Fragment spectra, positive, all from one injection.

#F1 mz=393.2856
209.129	9	C11H17N2O2+
292.203	15	C16H26N3O2+
293.186	9	C16H25N2O3+
302.187	18	C19H26O3+•
376.259	100	C21H34N3O3+ (loss of NH3)
377.262	19
Result: Tentatively CC(C)(C)C(=O)Nc1cc(NC(=O)C(C)(C)C)cc(NC(=O)C(C)(C)C)c1 (C21H33N3O3, [M+NH4]+). Class: Benzene and substituted derivatives. Estimated probability 0.67. It comes off at 10.4 min.
Possible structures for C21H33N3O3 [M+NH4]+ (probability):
  CC(C)(C)C(=O)Nc1cc(NC(=O)C(C)(C)C)cc(NC(=O)C(C)(C)C)c1, p=0.67
  N-[3,5-bis(2-methylbutanoylamino)phenyl]-2-methylbutanamide, CCC(C)C(=O)Nc1cc(NC(=O)C(C)CC)cc(NC(=O)C(C)CC)c1, p=0.05
  none of these, p=0.28

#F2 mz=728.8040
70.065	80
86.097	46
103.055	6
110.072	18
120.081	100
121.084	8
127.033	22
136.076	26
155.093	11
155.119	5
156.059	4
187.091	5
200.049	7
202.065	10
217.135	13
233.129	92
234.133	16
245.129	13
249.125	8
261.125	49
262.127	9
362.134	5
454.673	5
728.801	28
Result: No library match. Formula: undetermined. Fragments with one fitting formula: 155.093 C6H11N4O+, 136.076 C8H10NO+, 120.081 C8H10N+, 103.055 C8H7+, 86.097 C5H12N+, 70.065 C4H8N+. It comes off at 7.6 min.

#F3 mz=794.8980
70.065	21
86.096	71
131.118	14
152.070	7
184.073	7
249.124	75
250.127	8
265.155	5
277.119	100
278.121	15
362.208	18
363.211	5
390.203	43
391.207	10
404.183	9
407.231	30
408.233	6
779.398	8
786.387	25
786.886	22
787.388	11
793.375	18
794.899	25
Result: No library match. Formula: undetermined. Fragments with one fitting formula: 131.118 C6H15N2O+, 86.096 C5H12N+, 70.065 C4H8N+. It comes off at 9.4 min.

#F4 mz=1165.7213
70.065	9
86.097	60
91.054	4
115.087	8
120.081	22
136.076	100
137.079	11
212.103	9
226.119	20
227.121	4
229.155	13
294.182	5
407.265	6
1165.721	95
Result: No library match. Formula: undetermined. Fragments with one fitting formula: 120.081 C8H10N+, 115.087 C5H11N2O+, 86.097 C5H12N+, 70.065 C4H8N+. It comes off at 8.2 min.

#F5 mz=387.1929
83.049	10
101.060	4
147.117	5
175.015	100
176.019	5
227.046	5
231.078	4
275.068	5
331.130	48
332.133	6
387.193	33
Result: Best ion formula, uncertain: C21H27N2O5+. It comes off at 10.9 min.

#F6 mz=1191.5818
110.071	5	C5H8N3+
155.093	10	C6H11N4O+
249.123	8	C13H17N2O3+
277.118	7	C14H17N2O4+
362.207	6
382.187	7
390.202	6
399.213	82
400.217	18
501.235	5
512.298	4
680.293	5
1191.579	100	C60H79N12O14+ precursor
Result: Best ion formula, uncertain: C60H79N12O14+. Estimated probability 0.57. It comes off at 8.0 min.

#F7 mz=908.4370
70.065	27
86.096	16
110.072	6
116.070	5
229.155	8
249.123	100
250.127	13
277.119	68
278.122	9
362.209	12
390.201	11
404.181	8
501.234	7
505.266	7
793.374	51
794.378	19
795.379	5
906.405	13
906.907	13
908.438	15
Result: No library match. Formula: undetermined. Fragments with one fitting formula: 116.070 C5H10NO2+, 86.096 C5H12N+, 70.065 C4H8N+. It comes off at 7.8 min.

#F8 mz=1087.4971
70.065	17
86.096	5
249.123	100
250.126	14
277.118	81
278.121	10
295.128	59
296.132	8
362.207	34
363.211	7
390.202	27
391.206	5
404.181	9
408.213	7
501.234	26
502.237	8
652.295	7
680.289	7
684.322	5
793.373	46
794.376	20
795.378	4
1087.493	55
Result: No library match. Formula: undetermined. Fragments with one fitting formula: 86.096 C5H12N+, 70.065 C4H8N+. It comes off at 7.9 min.

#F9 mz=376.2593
125.071	4	C6H9N2O+
126.054	4	C6H8NO2+
208.144	6	C11H18N3O+
209.129	17	C11H17N2O2+
218.129	11	C12H16N3O+
275.176	10	C16H23N2O2+ (piece *c1cc(NC(=O)C(C)(C)C)cc(NC(=O)C(C)(C)C)c1)
292.202	23	C16H26N3O2+ (piece *Nc1cc(NC(=O)C(C)(C)C)cc(NC(=O)C(C)(C)C)c1)
293.186	9	C16H25N2O3+ (loss of C5H9N)
302.186	18	C17H24N3O2+ (loss of C4H10O)
376.260	100	C21H34N3O3+ precursor
Result: Likely CC(C)(C)C(=O)Nc1cc(NC(=O)C(C)(C)C)cc(NC(=O)C(C)(C)C)c1 (C21H33N3O3, [M+H]+). Class: Benzene and substituted derivatives. Estimated probability 0.70. It comes off at 10.3 min.
Possible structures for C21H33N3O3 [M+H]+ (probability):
  CC(C)(C)C(=O)Nc1cc(NC(=O)C(C)(C)C)cc(NC(=O)C(C)(C)C)c1, p=0.70
  none of these, p=0.30

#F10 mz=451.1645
83.049	27	C5H7O+
117.010	19
135.020	10	C4H8O3P+
147.020	16	C5H8O3P+
165.031	15	C5H10O4P+
175.015	80	C6H8O4P+
176.018	5
181.026	14	C5H10O5P+
227.046	11
231.077	11
275.067	11
331.130	27
377.092	9	C15H23O7P2+ (loss of C4H10O)
387.194	14
395.100	18
433.154	9	C19H31O7P2+ (loss of H2O)
451.163	100	C19H33O8P2+ precursor
Result: Best ion formula, uncertain: C19H33O8P2+. Estimated probability 0.61. It comes off at 9.6 min.

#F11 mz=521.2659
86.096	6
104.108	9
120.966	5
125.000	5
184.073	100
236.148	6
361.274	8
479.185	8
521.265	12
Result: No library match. Formula: undetermined. Fragments with one fitting formula: 104.108 C5H14NO+, 86.096 C5H12N+. It comes off at 12.2 min.

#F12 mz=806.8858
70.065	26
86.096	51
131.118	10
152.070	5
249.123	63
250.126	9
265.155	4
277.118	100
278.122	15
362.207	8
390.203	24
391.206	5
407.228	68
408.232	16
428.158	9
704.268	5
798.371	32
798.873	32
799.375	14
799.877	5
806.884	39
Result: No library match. Formula: undetermined. Fragments with one fitting formula: 86.096 C5H12N+, 70.065 C4H8N+. It comes off at 8.8 min.

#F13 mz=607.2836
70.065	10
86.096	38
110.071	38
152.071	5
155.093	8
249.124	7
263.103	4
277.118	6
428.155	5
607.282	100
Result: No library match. Ranked ion formulas (unconfirmed): C25H43N4O13+ (score 0.11, explains 100%). Fragments with one fitting formula: 155.093 C6H11N4O+, 110.071 C5H8N3+, 86.096 C5H12N+, 70.065 C4H8N+. It comes off at 8.0 min.

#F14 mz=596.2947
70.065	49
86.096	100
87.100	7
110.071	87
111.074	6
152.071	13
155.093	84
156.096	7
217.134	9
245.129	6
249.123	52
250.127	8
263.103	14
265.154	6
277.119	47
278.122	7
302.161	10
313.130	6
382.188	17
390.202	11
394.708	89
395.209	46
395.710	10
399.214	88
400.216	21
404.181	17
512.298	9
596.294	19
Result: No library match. Formula: undetermined. Fragments with one fitting formula: 155.093 C6H11N4O+, 152.071 C8H10NO2+, 110.071 C5H8N3+, 86.096 C5H12N+, 70.065 C4H8N+. It comes off at 7.9 min.

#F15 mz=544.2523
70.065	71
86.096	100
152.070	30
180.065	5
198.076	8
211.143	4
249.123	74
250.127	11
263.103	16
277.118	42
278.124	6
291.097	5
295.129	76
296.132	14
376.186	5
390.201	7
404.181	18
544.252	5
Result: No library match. Formula: undetermined. Fragments with one fitting formula: 86.096 C5H12N+, 70.065 C4H8N+. It comes off at 7.9 min.

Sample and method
Organism or sample type: Orbicella faveolata
Acquired on: impact II
Preparation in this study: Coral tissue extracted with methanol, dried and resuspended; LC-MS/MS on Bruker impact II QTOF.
Sample metadata: treatment: amoxicillin and epoxy; material: coral tissue extract; setting: ECA; time: Winter; health: healthy (SCTLD absent)
Data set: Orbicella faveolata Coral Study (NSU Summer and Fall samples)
